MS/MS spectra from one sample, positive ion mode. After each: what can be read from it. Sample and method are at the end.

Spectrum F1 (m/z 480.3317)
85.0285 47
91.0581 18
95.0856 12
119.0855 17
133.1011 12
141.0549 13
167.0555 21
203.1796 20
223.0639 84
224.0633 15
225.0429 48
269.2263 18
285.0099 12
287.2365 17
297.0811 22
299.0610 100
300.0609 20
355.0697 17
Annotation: Low-mass fragments fit 141.0549 C7H9O3+, 133.1011 C10H13+, 119.0855 C9H11+, 95.0856 C7H11+, 85.0285 C4H5O2+. tR 5.2 min.

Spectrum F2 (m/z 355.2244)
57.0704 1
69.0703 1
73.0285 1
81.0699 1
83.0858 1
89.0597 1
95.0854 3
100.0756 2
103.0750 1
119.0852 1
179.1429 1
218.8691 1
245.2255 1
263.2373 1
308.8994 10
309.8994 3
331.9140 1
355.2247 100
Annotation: Ion formula probably C23H31O3+. This scan alone may not settle the call. tR 5.1 min.

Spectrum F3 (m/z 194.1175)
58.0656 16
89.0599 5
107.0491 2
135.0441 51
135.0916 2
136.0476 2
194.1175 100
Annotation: C11H16NO2+; most likely C11H16NO2 as [M]+. No structure assigned. Estimated probability 0.87. tR 5.1 min.
Chance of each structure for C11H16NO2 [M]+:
- (4-carboxyphenyl)methyl-trimethylazanium, C[N+](C)(C)Cc1ccc(C(=O)O)cc1, p=57%
- (3-carboxyphenyl)methyl-trimethylazanium, C[N+](C)(C)Cc1cccc(C(=O)O)c1, p=6%
- none of these, p=37%
Assigned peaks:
- m/z 58.0656 C3H8N+ loss of C8H8O2
- m/z 135.0441 C8H7O2+ loss of C3H9N
- m/z 194.1175 C11H16NO2+ precursor

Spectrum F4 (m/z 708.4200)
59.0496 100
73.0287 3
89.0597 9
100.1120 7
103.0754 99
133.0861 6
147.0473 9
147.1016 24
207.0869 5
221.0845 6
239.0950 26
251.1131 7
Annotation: Low-mass fragments fit 133.0861 C6H13O3+, 100.1120 C6H14N+, 89.0597 C4H9O2+, 59.0496 C3H7O+. tR 5.3 min.

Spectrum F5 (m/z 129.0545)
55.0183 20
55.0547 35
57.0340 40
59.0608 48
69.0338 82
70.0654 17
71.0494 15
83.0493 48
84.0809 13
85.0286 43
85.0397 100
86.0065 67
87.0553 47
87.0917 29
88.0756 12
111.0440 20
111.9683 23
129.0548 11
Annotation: Losses from the precursor: H2O to 111.0440, CH2O2 to 83.0493, C2H4O2 to 69.0338, C2H2O3 to 55.0547. Low-mass fragments fit 87.0553 C3H7N2O+, 85.0397 C3H5N2O+, 85.0286 C4H5O2+, 83.0493 C5H7O+, 71.0494 C4H7O+, 69.0338 C4H5O+, 59.0608 C2H7N2+, 57.0340 C3H5O+, 55.0547 C4H7+, 55.0183 C3H3O+. tR 5.2 min.

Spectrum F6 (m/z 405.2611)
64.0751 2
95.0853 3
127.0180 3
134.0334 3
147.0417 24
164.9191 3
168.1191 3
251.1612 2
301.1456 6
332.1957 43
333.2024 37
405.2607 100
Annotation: Ion formula probably C22H38NaO5+. Estimated probability 0.51. tR 5.2 min.
Chance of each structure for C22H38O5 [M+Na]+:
- 1-(1-ethoxyethoxy)-4-(1,1,1-trimethoxynonan-2-yl)benzene, CCCCCCCC(c1ccc(OC(C)OCC)cc1)C(OC)(OC)OC, p=10%
- none of these, p=90%
Assigned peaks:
- m/z 95.0853 C7H11+
- m/z 147.0417 C7H8NaO2+
- m/z 251.1612 C13H24NaO3+ loss of C9H14O2
- m/z 332.1957 C18H29NaO4+•
- m/z 333.2024 C18H30NaO4+ loss of C4H8O
- m/z 405.2607 C22H38NaO5+ precursor

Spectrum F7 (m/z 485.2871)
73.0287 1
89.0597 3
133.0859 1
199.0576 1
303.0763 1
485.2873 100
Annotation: C27H42NaO6+; most likely C27H42O6 as [M+Na]+. No structure assigned. This ion alone may not settle the call. Estimated probability 0.82. tR 5.2 min.
Assigned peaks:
- m/z 73.0287 C3H5O2+
- m/z 199.0576 C7H12NaO5+
- m/z 485.2873 C27H42NaO6+ precursor

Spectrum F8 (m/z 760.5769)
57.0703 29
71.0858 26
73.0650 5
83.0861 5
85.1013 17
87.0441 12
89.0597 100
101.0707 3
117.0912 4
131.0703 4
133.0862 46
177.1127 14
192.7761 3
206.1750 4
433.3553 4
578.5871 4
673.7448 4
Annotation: [M+NH4]+ of C38H78O13; a weak lead is CCCCCCCCCCCCCCOCCOCCOCCOCCOCCOCCOCCOCCOCCOCCOCCOCCO or something close to it. Likely class: Organooxygen compounds. Estimated probability 0.52. tR 5.3 min.
Chance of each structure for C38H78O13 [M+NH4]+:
- CCCCCCCCCCCCCCOCCOCCOCCOCCOCCOCCOCCOCCOCCOCCOCCOCCO, p=52%
- none of these, p=48%
Assigned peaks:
- m/z 57.0703 C4H9+
- m/z 71.0858 C5H11+
- m/z 73.0650 C4H9O+
- m/z 83.0861 C6H11+
- m/z 85.1013 C6H13+
- m/z 87.0441 C4H7O2+
- m/z 89.0597 C4H9O2+
- m/z 117.0912 C6H13O2+
- m/z 133.0862 C6H13O3+
- m/z 177.1127 C8H17O4+

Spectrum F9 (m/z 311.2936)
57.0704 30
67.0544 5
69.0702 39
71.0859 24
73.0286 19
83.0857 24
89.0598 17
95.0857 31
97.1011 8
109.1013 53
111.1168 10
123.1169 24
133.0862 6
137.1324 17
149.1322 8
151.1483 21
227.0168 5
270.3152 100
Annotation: Ion formula probably C20H39O2+. Estimated probability 0.76. tR 5.2 min.
Assigned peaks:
- m/z 57.0704 C4H9+
- m/z 67.0544 C5H7+
- m/z 69.0702 C5H9+
- m/z 71.0859 C5H11+
- m/z 73.0286 C3H5O2+
- m/z 83.0857 C6H11+
- m/z 95.0857 C7H11+
- m/z 97.1011 C7H13+
- m/z 109.1013 C8H13+
- m/z 111.1168 C8H15+
- m/z 123.1169 C9H15+ loss of C11H24O2
- m/z 137.1324 C10H17+ loss of C10H22O2
- m/z 149.1322 C11H17+ loss of C9H22O2
- m/z 151.1483 C11H19+ loss of C9H20O2

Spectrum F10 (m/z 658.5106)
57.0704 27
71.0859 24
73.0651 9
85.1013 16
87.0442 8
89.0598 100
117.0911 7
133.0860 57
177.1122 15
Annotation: [M+NH4]+ of C33H68O11; a weak lead is C13-Alcohol-10-ethoxylate, CCCCCCCCCCCCCOCCOCCOCCOCCOCCOCCOCCOCCOCCOCCO or something close to it. Likely class: Organooxygen compounds. Estimated probability 0.52. tR 5.1 min.
Chance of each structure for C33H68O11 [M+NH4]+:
- C13-Alcohol-10-ethoxylate, CCCCCCCCCCCCCOCCOCCOCCOCCOCCOCCOCCOCCOCCOCCO, p=38%
- CC(C)CCCCCCCCCCOCCOCCOCCOCCOCCOCCOCCOCCOCCOCCO, p=4%
- none of these, p=58%
Assigned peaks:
- m/z 57.0704 C4H9+
- m/z 71.0859 C5H11+
- m/z 73.0651 C4H9O+
- m/z 85.1013 C6H13+
- m/z 87.0442 C4H7O2+
- m/z 89.0598 C4H9O2+
- m/z 117.0911 C6H13O2+
- m/z 133.0860 C6H13O3+
- m/z 177.1122 C8H17O4+

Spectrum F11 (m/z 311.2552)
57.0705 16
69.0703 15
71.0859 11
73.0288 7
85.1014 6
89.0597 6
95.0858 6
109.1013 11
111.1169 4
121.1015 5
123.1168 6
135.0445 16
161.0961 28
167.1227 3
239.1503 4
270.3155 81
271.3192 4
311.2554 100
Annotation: Low-mass fragments fit 109.1013 C8H13+, 95.0858 C7H11+, 89.0597 C4H9O2+, 85.1014 C6H13+, 73.0288 C3H5O2+, 71.0859 C5H11+, 69.0703 C5H9+, 57.0705 C4H9+. tR 5.2 min.

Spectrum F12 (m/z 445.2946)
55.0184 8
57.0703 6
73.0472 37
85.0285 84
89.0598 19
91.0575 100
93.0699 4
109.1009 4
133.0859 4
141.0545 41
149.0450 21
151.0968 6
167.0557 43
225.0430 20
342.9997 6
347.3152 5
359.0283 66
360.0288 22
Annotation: The ion is C27H41O5+. This scan alone may not settle the call. Some main peaks are unassigned, so the spectrum may be mixed. tR 5.2 min.

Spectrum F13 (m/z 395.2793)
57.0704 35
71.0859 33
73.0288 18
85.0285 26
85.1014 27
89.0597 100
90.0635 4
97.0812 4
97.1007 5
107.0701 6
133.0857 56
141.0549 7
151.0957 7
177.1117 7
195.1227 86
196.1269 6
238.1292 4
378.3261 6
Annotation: Ion formula probably C23H39O5+. This ion alone may not settle the call. Estimated probability 0.89. tR 5.1 min.
Assigned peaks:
- m/z 57.0704 C4H9+
- m/z 71.0859 C5H11+
- m/z 73.0288 C3H5O2+
- m/z 85.0285 C4H5O2+
- m/z 85.1014 C6H13+
- m/z 97.1007 C7H13+
- m/z 107.0701 C4H11O3+
- m/z 141.0549 C7H9O3+
- m/z 151.0957 C6H15O4+
- m/z 195.1227 C8H19O5+

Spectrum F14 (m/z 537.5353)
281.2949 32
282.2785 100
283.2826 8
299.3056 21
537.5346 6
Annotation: [M+H]+ of C34H68N2O2; a weak lead is N-[2-(hexadecanoylamino)ethyl]hexadecanamide, CCCCCCCCCCCCCCCC(=O)NCCNC(=O)CCCCCCCCCCCCCCC or something close to it. Likely class: Fatty Acyls. Estimated probability 0.68. tR 5.1 min.
Chance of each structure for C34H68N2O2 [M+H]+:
- N-[2-(hexadecanoylamino)ethyl]hexadecanamide, CCCCCCCCCCCCCCCC(=O)NCCNC(=O)CCCCCCCCCCCCCCC, p=68%
- none of these, p=32%
Assigned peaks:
- m/z 281.2949 C18H37N2+
- m/z 282.2785 C18H36NO+
- m/z 299.3056 C18H39N2O+
- m/z 537.5346 C34H69N2O2+ precursor

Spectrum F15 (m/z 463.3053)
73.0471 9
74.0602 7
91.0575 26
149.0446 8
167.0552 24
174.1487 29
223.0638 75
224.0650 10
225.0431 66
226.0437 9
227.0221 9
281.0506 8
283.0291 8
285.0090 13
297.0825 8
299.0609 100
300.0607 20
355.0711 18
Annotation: Likely siloxane background ion. Estimated probability 0.95. tR 5.2 min.

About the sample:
Source given for the study: environmental samples
Acquired on: Q Exactive
Preparation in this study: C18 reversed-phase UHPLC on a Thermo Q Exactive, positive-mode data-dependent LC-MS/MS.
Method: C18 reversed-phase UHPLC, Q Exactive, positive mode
Study: EMP 500 Metabolomics
